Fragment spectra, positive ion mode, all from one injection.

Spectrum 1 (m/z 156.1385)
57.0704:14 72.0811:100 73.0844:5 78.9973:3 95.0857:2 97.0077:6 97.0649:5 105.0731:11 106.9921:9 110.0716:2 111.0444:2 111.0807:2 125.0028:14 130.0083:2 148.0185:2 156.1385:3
Ion C9H18NO+, likely [M+H]+ of C9H17NO; structure open. Retention 263 s.
Peak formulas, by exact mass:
  57.0704 C4H9+
  72.0811 C4H10N+
  97.0649 C6H9O+
  156.1385 C9H18NO+ (precursor)

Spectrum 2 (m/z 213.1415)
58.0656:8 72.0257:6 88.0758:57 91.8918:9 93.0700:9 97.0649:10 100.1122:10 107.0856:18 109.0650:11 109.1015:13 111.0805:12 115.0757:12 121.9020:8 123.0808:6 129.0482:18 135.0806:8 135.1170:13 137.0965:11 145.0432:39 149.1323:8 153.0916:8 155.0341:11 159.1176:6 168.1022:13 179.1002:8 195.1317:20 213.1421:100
Precursor loses H2O to 195.1317. Low-mass fragments fit 149.1323 C11H17+, 135.1170 C10H15+, 109.1015 C8H13+, 107.0856 C8H11+, 100.1122 C6H14N+, 93.0700 C7H9+, 58.0656 C3H8N+. No confident formula. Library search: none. Retention 241 s.

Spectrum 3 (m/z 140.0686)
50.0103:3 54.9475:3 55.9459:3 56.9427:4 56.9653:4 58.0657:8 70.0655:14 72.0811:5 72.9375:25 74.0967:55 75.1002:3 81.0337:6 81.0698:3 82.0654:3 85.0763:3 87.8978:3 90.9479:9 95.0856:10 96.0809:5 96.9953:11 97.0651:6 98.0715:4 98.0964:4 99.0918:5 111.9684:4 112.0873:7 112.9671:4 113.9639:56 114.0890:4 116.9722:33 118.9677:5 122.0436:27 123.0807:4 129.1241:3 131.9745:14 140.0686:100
Low-mass fragments fit 98.0715 C4H8N3+, 81.0698 C6H9+, 72.0811 C4H10N+, 70.0655 C4H8N+, 58.0657 C3H8N+. No confident formula. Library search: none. Retention 270 s.

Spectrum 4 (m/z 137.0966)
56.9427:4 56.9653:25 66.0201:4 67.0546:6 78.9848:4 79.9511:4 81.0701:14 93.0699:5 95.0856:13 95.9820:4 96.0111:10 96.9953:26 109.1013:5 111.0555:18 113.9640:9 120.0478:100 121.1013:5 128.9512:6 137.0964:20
Ion C9H13O+, likely [M+H]+ of C9H12O; structure open. Some main peaks are unassigned, so the spectrum may be mixed. Retention 257 s.

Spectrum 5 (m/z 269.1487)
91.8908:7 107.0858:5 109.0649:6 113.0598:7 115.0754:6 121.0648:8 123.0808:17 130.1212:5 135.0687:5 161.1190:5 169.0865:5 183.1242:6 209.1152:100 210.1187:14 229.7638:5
Low-mass fragments fit 169.0865 C9H13O3+, 123.0808 C8H11O+, 121.0648 C8H9O+, 115.0754 C6H11O2+, 113.0598 C6H9O2+, 109.0649 C7H9O+. No confident formula. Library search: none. Retention 240 s.

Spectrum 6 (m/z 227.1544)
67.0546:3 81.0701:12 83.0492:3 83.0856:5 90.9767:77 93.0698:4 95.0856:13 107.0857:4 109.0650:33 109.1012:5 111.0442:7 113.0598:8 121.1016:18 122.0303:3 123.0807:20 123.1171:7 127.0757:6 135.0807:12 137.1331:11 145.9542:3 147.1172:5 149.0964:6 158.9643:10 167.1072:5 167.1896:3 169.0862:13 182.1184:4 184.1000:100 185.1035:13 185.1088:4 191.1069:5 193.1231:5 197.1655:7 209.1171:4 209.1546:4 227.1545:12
Tentatively N-Isopropyl-N-phenyl-p-phenylenediamine, CC(C)Nc1ccc(Nc2ccccc2)cc1 (C15H18N2, [M+H]+). Some main peaks are unassigned, so the spectrum may be mixed. Retention 243 s.

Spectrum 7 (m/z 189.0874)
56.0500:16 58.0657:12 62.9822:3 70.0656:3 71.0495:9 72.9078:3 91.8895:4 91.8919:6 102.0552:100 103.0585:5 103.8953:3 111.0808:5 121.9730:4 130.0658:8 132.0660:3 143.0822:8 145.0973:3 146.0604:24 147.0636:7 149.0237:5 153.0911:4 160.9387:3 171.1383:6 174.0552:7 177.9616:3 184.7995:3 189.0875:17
Ion formula C7H13N2O4+; adduct and structure open. Class: Carboxylic acids and derivatives. This scan alone may not settle the call. Retention 275 s.
Peak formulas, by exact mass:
  56.0500 C3H6N+
  58.0657 C3H8N+
  71.0495 C4H7O+
  102.0552 C4H8NO2+
  143.0822 C6H11N2O2+
  189.0875 C7H13N2O4+ (precursor)

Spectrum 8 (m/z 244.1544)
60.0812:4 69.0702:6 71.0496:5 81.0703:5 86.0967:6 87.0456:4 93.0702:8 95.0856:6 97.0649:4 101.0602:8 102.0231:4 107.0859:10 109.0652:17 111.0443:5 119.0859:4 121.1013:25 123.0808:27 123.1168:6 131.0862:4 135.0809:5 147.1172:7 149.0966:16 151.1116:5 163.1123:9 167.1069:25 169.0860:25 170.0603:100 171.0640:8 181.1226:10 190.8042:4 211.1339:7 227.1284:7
Ion C12H22NO4+, likely [M+NH4]+ of C12H18O4; structure open. Retention 237 s.
Peak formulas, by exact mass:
  69.0702 C5H9+
  71.0496 C4H7O+
  81.0703 C6H9+
  93.0702 C7H9+
  95.0856 C7H11+
  101.0602 C5H9O2+
  107.0859 C8H11+
  109.0652 C7H9O+
  111.0443 C6H7O2+
  119.0859 C9H11+
  121.1013 C9H13+
  123.0808 C8H11O+
  123.1168 C9H15+
  131.0862 C10H11+
  135.0809 C9H11O+
  147.1172 C11H15+
  149.0966 C10H13O+
  151.1116 C10H15O+
  163.1123 C11H15O+
  167.1069 C10H15O2+
  169.0860 C9H13O3+
  181.1226 C11H17O2+
  227.1284 C12H19O4+

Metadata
Organism or sample type: Rattus norvegicus
Acquired on: Q Exactive
Sex: male
Title: Nicotine Feeding Response Metabolomics
Tags: nicotine, untargetted metabolomics
